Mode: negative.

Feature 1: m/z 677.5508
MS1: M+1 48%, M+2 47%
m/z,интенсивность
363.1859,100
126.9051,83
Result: Tentative composition C39H78ClO6-. Another ion of the same compound would help confirm this. Observed at 10.7 min.

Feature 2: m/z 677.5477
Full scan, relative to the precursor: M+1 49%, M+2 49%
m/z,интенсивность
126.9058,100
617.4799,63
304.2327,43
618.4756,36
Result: Likely inorganic or metal-containing ion. A better scan would help confirm this. Confidence 0.78. Observed at 10.6 min.

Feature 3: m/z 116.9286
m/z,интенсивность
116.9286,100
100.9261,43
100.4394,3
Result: Likely inorganic or metal-containing ion. A better scan would help confirm this. Confidence 0.78. Observed at 10.5 min.

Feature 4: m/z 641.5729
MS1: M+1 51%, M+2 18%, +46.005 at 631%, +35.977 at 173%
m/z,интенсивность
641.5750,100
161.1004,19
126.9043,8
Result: Tentative composition C39H77O6-. A better scan would help confirm this. Observed at 10.6 min.

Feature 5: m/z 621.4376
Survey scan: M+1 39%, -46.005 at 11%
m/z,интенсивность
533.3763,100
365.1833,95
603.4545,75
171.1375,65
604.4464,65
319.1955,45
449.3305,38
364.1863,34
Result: Tentative composition C36H61O8-. A better scan would help confirm this. Some main peaks are unassigned, so the spectrum may be mixed. Observed at 10.8 min.

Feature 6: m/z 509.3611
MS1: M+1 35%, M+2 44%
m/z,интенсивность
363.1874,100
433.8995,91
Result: Tentative composition C27H54ClO6-. Another ion of the same compound would help confirm this. Some main peaks are unassigned, so the spectrum may be mixed. Observed at 10.6 min.

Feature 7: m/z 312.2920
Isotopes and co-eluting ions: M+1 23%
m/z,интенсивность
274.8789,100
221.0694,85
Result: The ion is C19H38NO2-. A better scan would help confirm this. Some main peaks are unassigned, so the spectrum may be mixed. Observed at 10.6 min.

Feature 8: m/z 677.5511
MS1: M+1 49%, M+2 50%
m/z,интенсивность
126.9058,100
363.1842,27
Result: Likely inorganic or metal-containing ion. A better scan would help confirm this. Confidence 0.78. Observed at 10.5 min.

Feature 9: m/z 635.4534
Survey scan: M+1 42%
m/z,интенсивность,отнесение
119.0355,100,C4H7O4-
161.0451,81,C6H9O5-
179.0576,59,
635.4542,50,precursor
113.0251,47,C5H5O3-
149.0446,41,
530.2444,34,
Result: Tentatively Daucosterol, CCC(CCC(C)C1CCC2C3CC=C4CC(OC5OC(CO)C(O)C(O)C5O)CCC4(C)C3CCC12C)C(C)C or a related isomer (C35H60O6, [M+CH3COO]-). Confidence 0.68. Observed at 10.8 min.
Chance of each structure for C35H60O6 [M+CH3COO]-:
  Daucosterol, CCC(CCC(C)C1CCC2C3CC=C4CC(OC5OC(CO)C(O)C(O)C5O)CCC4(C)C3CCC12C)C(C)C 0.37
  CCC(CCC(C)C1CCC2C3CC=C4CC(OC5OC(CO)C(O)C(O)C5O)CCC4(C)C3CC(C)C12)C(C)C 0.04
  CCC(CCC(C)C1CCC2(C)C3CC=C4CC(OC5OC(CO)C(O)C(O)C5O)CCC4C3CCC12C)C(C)C 0.03
  something else 0.56

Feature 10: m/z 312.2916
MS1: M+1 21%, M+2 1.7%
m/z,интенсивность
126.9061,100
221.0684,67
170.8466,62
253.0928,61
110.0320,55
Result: The ion is C19H38NO2-. A better scan would help confirm this. Some main peaks are unassigned, so the spectrum may be mixed. Observed at 10.7 min.

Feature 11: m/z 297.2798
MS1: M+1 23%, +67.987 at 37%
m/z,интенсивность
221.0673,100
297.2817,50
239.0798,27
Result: Likely formula C19H38O2 ([M-H]-, ion C19H37O2-). Some main peaks are unassigned, so the spectrum may be mixed. Observed at 10.4 min.

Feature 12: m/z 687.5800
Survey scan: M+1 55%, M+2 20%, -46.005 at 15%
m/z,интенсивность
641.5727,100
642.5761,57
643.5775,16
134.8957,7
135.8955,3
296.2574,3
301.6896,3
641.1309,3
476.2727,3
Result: Likely inorganic or metal-containing ion. Confidence 0.80. Observed at 10.5 min.

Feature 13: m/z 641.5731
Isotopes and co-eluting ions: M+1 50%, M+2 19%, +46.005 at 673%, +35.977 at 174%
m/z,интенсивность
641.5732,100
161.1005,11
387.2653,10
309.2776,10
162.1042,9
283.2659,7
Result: Tentative composition C39H77O6-. A better scan would help confirm this. Observed at 10.5 min.

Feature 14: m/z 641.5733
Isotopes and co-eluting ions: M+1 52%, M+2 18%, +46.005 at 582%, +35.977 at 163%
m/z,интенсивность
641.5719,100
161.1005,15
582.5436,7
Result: Tentative composition C39H77O6-. A better scan would help confirm this. Observed at 10.6 min.

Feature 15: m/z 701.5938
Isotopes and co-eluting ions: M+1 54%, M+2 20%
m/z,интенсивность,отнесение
641.5735,100,C39H77O6-
642.5754,49,
643.5761,12,
312.2920,3,
644.5752,2,
Result: Tentative composition C41H81O8-. Another ion of the same compound would help confirm this. Confidence 0.77. Observed at 10.7 min.

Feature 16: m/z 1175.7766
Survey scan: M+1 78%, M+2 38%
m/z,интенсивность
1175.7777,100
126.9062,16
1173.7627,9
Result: Tentative composition C66H112O15P-. A better scan would help confirm this. Observed at 10.8 min.

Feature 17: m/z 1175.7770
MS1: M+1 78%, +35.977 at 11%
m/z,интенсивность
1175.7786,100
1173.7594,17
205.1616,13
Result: The ion is C73H107O12-. A better scan would help confirm this. Observed at 10.8 min.

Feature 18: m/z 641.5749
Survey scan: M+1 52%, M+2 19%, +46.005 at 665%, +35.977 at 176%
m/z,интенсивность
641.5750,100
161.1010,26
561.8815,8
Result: Tentative composition C39H77O6-. A better scan would help confirm this. Observed at 10.5 min.

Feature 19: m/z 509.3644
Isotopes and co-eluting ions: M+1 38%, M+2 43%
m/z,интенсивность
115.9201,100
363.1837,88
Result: Tentative composition C33H49O4-. A better scan would help confirm this. Some main peaks are unassigned, so the spectrum may be mixed. Observed at 10.5 min.

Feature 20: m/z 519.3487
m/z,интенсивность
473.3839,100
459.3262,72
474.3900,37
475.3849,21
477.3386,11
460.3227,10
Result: Tentative composition C34H47O4-. Some main peaks are unassigned, so the spectrum may be mixed. The spectrum may be mixed. Observed at 10.8 min.

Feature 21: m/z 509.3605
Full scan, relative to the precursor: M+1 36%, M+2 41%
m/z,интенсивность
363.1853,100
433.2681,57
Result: Tentative composition C27H54ClO6-. Another ion of the same compound would help confirm this. Some main peaks are unassigned, so the spectrum may be mixed. Observed at 10.6 min.

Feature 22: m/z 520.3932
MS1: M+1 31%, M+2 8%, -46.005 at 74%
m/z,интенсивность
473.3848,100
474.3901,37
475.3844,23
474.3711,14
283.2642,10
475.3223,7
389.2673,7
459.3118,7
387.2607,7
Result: The ion is C28H55O8-. What was isolated is the M+1 isotope of that ion. Confidence 0.96. Observed at 10.5 min.

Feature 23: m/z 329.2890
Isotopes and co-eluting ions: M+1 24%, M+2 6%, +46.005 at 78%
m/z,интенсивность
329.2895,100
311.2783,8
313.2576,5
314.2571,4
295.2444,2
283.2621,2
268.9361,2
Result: Tentative composition C19H38NO3-. What was isolated is the M+1 isotope of that ion. Observed at 10.5 min.

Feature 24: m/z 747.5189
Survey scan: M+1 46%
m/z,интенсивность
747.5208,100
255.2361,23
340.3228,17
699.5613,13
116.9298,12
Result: The ion is C40H76O10P-. A better scan would help confirm this. Observed at 10.7 min.

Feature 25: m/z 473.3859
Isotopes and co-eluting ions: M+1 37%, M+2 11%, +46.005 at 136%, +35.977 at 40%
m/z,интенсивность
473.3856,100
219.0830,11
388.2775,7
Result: Tentative composition C27H53O6-. A better scan would help confirm this. Observed at 10.5 min.

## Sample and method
Organism or sample type: Asparagopsis taxiformis
Mass spectrometer: Bruker timsTOF
Sample: time: Summer; material: gametophyte thalli; sampling year: 2022; month: 8; fractiontype: I'; site: Shikmona
Data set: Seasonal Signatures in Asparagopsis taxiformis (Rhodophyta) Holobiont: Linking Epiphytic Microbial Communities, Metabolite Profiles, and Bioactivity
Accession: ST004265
